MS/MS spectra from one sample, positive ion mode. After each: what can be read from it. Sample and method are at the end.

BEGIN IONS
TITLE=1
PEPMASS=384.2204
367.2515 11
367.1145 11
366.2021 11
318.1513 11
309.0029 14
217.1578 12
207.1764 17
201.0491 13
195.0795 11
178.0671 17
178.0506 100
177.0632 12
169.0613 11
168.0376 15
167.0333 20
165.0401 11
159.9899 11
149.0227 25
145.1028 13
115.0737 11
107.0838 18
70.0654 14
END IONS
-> Ion C23H30NO4+, likely [M+H]+ of C23H29NO4; structure open. Retention time: 3.5 min.

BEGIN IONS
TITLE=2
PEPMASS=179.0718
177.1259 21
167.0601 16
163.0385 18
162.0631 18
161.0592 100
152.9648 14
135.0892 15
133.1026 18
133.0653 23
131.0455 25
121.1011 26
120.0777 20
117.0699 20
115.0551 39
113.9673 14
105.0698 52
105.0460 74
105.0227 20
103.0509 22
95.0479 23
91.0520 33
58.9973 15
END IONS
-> Ion C10H11O3+, likely [M+H]+ of C10H10O3; structure open. Some main peaks are unassigned, so the spectrum may be mixed. Retention time: 3.6 min.

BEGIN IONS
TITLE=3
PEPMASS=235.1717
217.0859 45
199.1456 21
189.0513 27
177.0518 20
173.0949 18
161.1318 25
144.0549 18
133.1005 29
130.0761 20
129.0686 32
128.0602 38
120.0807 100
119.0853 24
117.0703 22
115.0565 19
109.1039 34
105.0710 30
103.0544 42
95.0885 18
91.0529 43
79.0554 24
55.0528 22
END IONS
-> No annotation. Retention time: 3.5 min.

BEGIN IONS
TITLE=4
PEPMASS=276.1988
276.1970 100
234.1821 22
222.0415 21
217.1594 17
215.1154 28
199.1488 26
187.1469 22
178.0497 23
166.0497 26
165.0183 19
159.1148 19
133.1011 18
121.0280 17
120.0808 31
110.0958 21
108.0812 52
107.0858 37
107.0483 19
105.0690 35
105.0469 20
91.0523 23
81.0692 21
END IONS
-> Ion C17H26NO2+, likely [M+H]+ of C17H25NO2; structure open. Retention time: 3.5 min.
Peak formulas, by exact mass: m/z 81.0692 C6H9+ | m/z 105.0690 C8H9+ | m/z 107.0483 C7H7O+ | m/z 107.0858 C8H11+ | m/z 108.0812 C7H10N+ | m/z 110.0958 C7H12N+ | m/z 120.0808 C8H10N+ | m/z 121.0280 C7H5O2+ | m/z 133.1011 C10H13+ | m/z 187.1469 C14H19+ (C3H7NO2 lost) | m/z 199.1488 C15H19+ (C2H7NO2 lost) | m/z 217.1594 C15H21O+ (C2H5NO lost) | m/z 276.1970 precursor

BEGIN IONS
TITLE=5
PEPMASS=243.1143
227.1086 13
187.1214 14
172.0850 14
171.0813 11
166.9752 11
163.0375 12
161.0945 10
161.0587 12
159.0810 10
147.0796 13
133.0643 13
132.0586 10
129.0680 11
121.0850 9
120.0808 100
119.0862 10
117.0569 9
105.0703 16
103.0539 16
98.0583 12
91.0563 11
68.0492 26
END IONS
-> Ion C14H15N2O2+, likely [M+H]+ of C14H14N2O2; structure open. Retention time: 3.4 min.
Peak formulas, by exact mass: m/z 68.0492 C4H6N+ | m/z 103.0539 C8H7+ | m/z 105.0703 C8H9+ | m/z 119.0862 C9H11+ | m/z 120.0808 C8H10N+ | m/z 133.0643 C9H9O+ | m/z 147.0796 C10H11O+ (C4H4N2O lost) | m/z 159.0810 C11H11O+ (C3H4N2O lost) | m/z 161.0587 C10H9O2+ (C4H6N2 lost) | m/z 187.1214 C12H15N2+ (C2O2 lost)

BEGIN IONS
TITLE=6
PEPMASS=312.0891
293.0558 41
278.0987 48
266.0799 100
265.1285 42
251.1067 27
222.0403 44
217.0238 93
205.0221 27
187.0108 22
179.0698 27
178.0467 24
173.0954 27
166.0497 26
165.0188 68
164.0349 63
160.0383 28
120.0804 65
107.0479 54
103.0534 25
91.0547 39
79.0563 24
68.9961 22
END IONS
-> Best ion formula, uncertain: C17H14NO5+. Retention time: 3.5 min.

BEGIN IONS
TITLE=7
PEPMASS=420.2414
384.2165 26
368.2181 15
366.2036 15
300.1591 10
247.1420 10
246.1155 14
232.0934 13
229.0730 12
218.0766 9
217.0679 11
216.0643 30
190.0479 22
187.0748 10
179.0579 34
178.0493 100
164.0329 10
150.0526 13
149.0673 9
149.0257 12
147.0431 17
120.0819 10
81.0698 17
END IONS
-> Best ion formula, uncertain: C23H34NO6+. Retention time: 3.4 min.
Peak formulas, by exact mass: m/z 81.0698 C6H9+ | m/z 147.0431 C9H7O2+ | m/z 164.0329 C8H6NO3+ | m/z 178.0493 C9H8NO3+ | m/z 179.0579 C9H9NO3+• | m/z 187.0748 C12H11O2+ | m/z 216.0643 C12H10NO3+ | m/z 229.0730 C13H11NO3+• | m/z 300.1591 C18H22NO3+ | m/z 368.2181 C20H32O6+• | m/z 384.2165 C23H30NO4+ (2 H2O lost)
Candidates for C23H33NO6 [M+H]+, with the chance of each: CC(=CCCC1(C)Oc2c(c(O)cc3c2CNC3=O)CC1O)CCC(O)C(C)(C)O (in silico): 0.11 | something else: 0.89

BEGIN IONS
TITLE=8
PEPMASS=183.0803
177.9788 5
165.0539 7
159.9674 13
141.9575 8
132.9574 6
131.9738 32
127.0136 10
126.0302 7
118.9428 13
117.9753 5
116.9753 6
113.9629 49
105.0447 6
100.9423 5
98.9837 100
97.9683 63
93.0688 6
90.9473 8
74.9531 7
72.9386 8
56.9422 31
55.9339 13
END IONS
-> Best ion formula, uncertain: C6H16O4P+. This spectrum alone may not be enough to confirm it. Some main peaks are unassigned, so the spectrum may be mixed. Retention time: 3.5 min.

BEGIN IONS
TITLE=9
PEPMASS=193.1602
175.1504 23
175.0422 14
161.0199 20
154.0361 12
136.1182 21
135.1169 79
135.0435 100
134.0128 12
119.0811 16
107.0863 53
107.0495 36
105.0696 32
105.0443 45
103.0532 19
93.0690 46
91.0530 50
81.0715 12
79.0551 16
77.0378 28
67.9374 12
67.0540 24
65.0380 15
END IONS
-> Ion C13H21O+, likely [M+H]+ of C13H20O; structure open. Retention time: 3.3 min.

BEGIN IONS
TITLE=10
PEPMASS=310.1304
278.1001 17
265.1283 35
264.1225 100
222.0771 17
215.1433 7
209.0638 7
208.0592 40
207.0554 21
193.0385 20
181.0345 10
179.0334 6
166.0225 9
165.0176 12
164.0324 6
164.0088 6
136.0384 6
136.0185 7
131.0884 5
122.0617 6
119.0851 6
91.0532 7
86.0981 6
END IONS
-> Likely Azacoccone F, Cc1c(O)c(O)c(O)c2c1C(=O)N(C(CC(C)C)C(=O)O)C2 or a close isomer (C15H19NO6, [M+H]+). Likely class: Carboxylic acids and derivatives. Retention time: 3.4 min.
Peak formulas, by exact mass: m/z 91.0532 C7H7+ | m/z 119.0851 C9H11+ | m/z 136.0384 C7H6NO2+ | m/z 165.0176 C8H5O4+ | m/z 179.0334 C9H7O4+ | m/z 208.0592 C10H10NO4+ | m/z 222.0771 C11H12NO4+ (C4H8O2 lost) | m/z 264.1225 C14H18NO4+ (CH2O2 lost) | m/z 278.1001 C14H16NO5+ (CH4O lost)
Candidates for C15H19NO6 [M+H]+, with the chance of each: Azacoccone F, Cc1c(O)c(O)c(O)c2c1C(=O)N(C(CC(C)C)C(=O)O)C2: 0.19 | Cc1c(O)c(O)c(O)c2c1CN(C(CC(C)C)C(=O)O)C2=O: 0.12 | something else: 0.69

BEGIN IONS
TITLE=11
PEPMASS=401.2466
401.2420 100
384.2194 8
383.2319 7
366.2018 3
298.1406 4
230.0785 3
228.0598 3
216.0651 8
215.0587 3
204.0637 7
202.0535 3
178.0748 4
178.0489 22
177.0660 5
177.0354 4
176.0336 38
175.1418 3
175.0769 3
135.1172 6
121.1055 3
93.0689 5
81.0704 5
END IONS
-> Ion C23H33N2O4+, likely [M+H]+ of C23H32N2O4; structure open. Retention time: 3.6 min.
Peak formulas, by exact mass: m/z 81.0704 C6H9+ | m/z 93.0689 C7H9+ | m/z 135.1172 C10H15+ | m/z 176.0336 C9H6NO3+ | m/z 177.0660 C9H9N2O2+ | m/z 178.0489 C9H8NO3+ | m/z 204.0637 C11H10NO3+ | m/z 216.0651 C12H10NO3+ | m/z 383.2319 C23H31N2O3+ (H2O lost) | m/z 401.2420 precursor

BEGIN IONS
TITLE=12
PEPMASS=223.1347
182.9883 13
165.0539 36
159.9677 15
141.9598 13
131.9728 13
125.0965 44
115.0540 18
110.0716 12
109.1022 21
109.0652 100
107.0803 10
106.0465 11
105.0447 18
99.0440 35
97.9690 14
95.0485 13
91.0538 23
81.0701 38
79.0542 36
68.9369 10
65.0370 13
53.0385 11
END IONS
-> Ion C13H19O3+, likely [M+H]+ of C13H18O3; structure open. Retention time: 3.3 min.
Peak formulas, by exact mass: m/z 53.0385 C4H5+ | m/z 79.0542 C6H7+ | m/z 81.0701 C6H9+ | m/z 91.0538 C7H7+ | m/z 95.0485 C6H7O+ | m/z 99.0440 C5H7O2+ | m/z 109.0652 C7H9O+ | m/z 115.0540 C9H7+ | m/z 125.0965 C8H13O+ (C5H6O2 lost) | m/z 165.0539 C9H9O3+ (C4H10 lost)

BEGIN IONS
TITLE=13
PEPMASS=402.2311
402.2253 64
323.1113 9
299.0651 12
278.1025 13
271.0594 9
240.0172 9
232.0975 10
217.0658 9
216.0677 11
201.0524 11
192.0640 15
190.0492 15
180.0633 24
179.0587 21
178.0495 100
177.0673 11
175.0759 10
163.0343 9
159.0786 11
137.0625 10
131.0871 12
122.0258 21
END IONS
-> Ion C23H32NO5+, likely [M+H]+ of C23H31NO5; structure open. Retention time: 3.4 min.
Peak formulas, by exact mass: m/z 175.0759 C11H11O2+ | m/z 178.0495 C9H8NO3+ | m/z 190.0492 C10H8NO3+ | m/z 192.0640 C10H10NO3+ | m/z 217.0658 C16H9O+ | m/z 232.0975 C13H14NO3+ | m/z 278.1025 C14H16NO5+ | m/z 402.2253 precursor
Candidates for C23H31NO5 [M+H]+, with the chance of each: Chartarlactam J, CC1CCC2C(C)(C)C(O)C(O)CC2(C)C12Cc1c(O)cc3c(c1O2)CN=C3O: 0.10 | something else: 0.90

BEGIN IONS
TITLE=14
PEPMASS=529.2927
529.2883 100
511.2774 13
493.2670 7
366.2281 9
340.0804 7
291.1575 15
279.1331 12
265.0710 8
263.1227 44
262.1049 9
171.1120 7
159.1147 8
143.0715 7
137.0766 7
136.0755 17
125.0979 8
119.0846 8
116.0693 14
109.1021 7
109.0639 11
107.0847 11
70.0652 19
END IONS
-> Precursor loses H2O to 511.2774, 2 H2O to 493.2670. Fragments with one fitting formula: 119.0846 C9H11+, 116.0693 C5H10NO2+, 109.1021 C8H13+, 107.0847 C8H11+, 70.0652 C4H8N+. Retention time: 3.4 min.

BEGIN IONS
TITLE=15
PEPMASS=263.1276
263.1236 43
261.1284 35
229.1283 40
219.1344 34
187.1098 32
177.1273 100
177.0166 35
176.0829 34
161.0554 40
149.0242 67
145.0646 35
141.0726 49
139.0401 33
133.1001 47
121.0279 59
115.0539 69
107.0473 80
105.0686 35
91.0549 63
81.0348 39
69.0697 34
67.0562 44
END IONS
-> Best ion formula, uncertain: C13H20NaO4+. Retention time: 3.3 min.
Peak formulas, by exact mass: m/z 69.0697 C5H9+ | m/z 91.0549 C7H7+ | m/z 105.0686 C8H9+ | m/z 107.0473 C5H8NaO+ | m/z 115.0539 C9H7+ | m/z 121.0279 C7H5O2+ | m/z 133.1001 C10H13+ | m/z 145.0646 C10H9O+ | m/z 176.0829 C11H12O2+• | m/z 177.0166 C7H6NaO4+ (C6H14 lost) | m/z 177.1273 C12H17O+ (CH3NaO3 lost) | m/z 187.1098 C11H16NaO+ (C2H4O3 lost) | m/z 219.1344 C12H20NaO2+ (CO2 lost) | m/z 263.1236 precursor

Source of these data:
Source: Stachybotrys
Mass spectrometer: Xevo G2 Q-Tof
Treatment: alanine
Dataset: Stachybotrys at
